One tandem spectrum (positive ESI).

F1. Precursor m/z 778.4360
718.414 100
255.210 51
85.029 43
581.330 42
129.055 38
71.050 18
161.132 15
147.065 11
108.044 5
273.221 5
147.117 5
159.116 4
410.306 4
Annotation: Tentative composition C41H64NO13+. Eluted at 689 s.
Assigned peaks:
  71.050 = C4H7O+
  85.029 = C4H5O2+
  108.044 = C6H6NO+
  129.055 = C6H9O3+
  147.065 = C6H11O4+
  147.117 = C11H15+
  161.132 = C12H17+
  255.210 = C19H27+
  273.221 = C19H29O+
  581.330 = C31H49O10+
  718.414 = C39H60NO11+

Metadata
Species: Solanum pseudoquina
MS platform: Q Exactive Plus
Preparation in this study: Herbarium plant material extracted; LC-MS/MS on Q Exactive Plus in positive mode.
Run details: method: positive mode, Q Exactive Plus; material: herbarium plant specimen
Dataset: RFA Herbarium Solanum samples 2018
Keywords: Solanum, Herbarium
Accession: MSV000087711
